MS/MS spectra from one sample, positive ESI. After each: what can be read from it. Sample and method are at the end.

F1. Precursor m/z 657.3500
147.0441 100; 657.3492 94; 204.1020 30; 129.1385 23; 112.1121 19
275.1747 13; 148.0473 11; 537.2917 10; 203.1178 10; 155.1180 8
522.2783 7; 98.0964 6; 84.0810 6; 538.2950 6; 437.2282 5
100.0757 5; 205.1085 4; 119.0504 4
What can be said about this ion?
Best ion formula, uncertain: C34H49N4O9+. Retention 1.6 min.
Peak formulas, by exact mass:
- 84.0810 C5H10N+
- 98.0964 C6H12N+
- 100.0757 C5H10NO+
- 112.1121 C7H14N+
- 129.1385 C7H17N2+
- 147.0441 C9H7O2+
- 155.1180 C8H15N2O+
- 203.1178 C12H15N2O+
- 204.1020 C12H14NO2+
- 205.1085 C10H13N4O+
- 275.1747 C16H23N2O2+
- 437.2282 C22H33N2O7+
- 537.2917 C26H41N4O8+
- 657.3492 C34H49N4O9+ (precursor)
Candidates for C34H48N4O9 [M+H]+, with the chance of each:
- O=C1CC(c2ccc(O)cc2)NCCCNCCCCN(C(=O)C=Cc2ccc(OC3OC(CO)C(O)C(O)C3O)cc2)CCCN1 (in silico) (11%)
- O=C1CC(c2ccc(OC3OC(CO)C(O)C(O)C3O)cc2)NCCCNCCCCN(C(=O)C=Cc2ccc(O)cc2)CCCN1 (in silico) (3%)
- none of these (86%)

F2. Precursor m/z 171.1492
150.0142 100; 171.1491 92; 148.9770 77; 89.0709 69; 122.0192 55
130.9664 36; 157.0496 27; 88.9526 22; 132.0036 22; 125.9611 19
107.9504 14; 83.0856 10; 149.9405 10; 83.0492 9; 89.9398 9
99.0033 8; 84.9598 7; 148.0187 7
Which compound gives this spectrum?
Best ion formula, uncertain: C9H19N2O+. This spectrum alone may not be enough to confirm it. Some main peaks are unassigned, so the spectrum may be mixed. Retention 1.6 min.

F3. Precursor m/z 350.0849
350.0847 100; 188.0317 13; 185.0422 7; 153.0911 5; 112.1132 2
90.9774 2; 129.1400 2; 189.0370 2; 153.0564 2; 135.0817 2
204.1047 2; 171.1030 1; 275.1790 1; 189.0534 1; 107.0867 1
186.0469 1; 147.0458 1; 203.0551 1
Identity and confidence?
Best ion formula, uncertain: C14H17NNaO8+. Retention 1.7 min.
Peak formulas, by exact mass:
- 153.0564 C11H7N+•
- 153.0911 C9H13O2+
- 185.0422 C6H10NaO5+
- 188.0317 C8H7NNaO3+
- 203.0551 C8H11O6+
- 350.0847 C14H17NNaO8+ (precursor)

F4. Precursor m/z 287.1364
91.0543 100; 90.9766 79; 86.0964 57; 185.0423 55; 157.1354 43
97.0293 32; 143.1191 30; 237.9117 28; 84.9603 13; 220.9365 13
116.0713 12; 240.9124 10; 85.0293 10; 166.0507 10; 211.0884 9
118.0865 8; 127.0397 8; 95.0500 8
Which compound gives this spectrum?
Small ions: 127.0397 C6H7O3+, 118.0865 C5H12NO2+, 116.0713 C5H10NO2+, 95.0500 C6H7O+, 91.0543 C7H7+, 86.0964 C5H12N+. Retention 1.7 min.

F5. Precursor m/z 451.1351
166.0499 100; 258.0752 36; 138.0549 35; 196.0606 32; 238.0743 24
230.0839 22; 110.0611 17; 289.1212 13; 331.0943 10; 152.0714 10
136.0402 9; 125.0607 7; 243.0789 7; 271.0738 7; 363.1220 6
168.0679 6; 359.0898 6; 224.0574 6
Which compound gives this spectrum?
[2M+H]+ of C10H11NO5; best candidate, uncertain: HDMBOA, COc1ccc2c(c1)OC(O)C(=O)N2OC. Another ion of the same compound would help confirm this. Retention 1.7 min.
Peak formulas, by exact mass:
- 125.0607 C7H9O2+
- 136.0402 C7H6NO2+
- 138.0549 C7H8NO2+
- 152.0714 C8H10NO2+
- 166.0499 C8H8NO3+
- 196.0606 C9H10NO4+
- 230.0839 C16H10N2+•
- 238.0743 C14H10N2O2+•
- 258.0752 C14H12NO4+

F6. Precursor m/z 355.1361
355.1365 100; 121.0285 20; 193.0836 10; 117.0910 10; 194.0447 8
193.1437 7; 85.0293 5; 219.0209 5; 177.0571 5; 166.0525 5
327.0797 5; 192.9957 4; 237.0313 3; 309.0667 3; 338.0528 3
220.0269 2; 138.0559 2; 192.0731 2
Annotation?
Likely calcium adduct ion: CaC15H27N2O3S+. Retention 1.7 min.

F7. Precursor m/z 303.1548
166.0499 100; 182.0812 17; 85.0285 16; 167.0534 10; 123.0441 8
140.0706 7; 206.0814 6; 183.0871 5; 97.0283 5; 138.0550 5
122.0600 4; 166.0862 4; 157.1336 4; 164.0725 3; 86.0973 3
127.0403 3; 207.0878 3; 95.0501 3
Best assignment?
Ion C13H23N2O6+, likely [M+NH4]+ of C13H19NO6; structure open. Retention 1.7 min.
Peak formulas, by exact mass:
- 85.0285 C4H5O2+
- 97.0283 C5H5O2+
- 122.0600 C7H8NO+
- 123.0441 C7H7O2+
- 138.0550 C7H8NO2+
- 140.0706 C7H10NO2+
- 166.0499 C8H8NO3+
- 166.0862 C9H12NO2+
- 182.0812 C9H12NO3+
- 206.0814 C11H12NO3+

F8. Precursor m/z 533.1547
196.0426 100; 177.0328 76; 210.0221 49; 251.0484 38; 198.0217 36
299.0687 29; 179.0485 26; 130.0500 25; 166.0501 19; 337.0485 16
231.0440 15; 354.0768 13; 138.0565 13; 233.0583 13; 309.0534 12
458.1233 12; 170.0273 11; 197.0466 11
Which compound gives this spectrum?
Ion C20H29N4O11S+, likely [M+H]+ of C20H28N4O11S; structure open. Likely class: Carboxylic acids and derivatives. Retention 1.7 min.
Peak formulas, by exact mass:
- 130.0500 C5H8NO3+
- 166.0501 C8H8NO3+
- 170.0273 C7H8NO2S+
- 196.0426 C9H10NO2S+
- 198.0217 C8H8NO3S+
- 210.0221 C9H8NO3S+
- 299.0687 C12H15N2O5S+
- 309.0534 C13H13N2O5S+
- 337.0485 C14H13N2O6S+
- 458.1233 C18H24N3O9S+

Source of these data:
Sample origin: Zea mays
Instrument: Q-Exactive
Study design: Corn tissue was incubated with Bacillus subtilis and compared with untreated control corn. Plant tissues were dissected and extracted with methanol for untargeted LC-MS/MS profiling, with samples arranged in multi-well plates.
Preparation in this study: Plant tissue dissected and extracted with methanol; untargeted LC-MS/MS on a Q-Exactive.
Run details: treatment: untreated control; extract: methanol; material: corn plant tissue
Title: Corn-Bacillus Interaction V
Keywords: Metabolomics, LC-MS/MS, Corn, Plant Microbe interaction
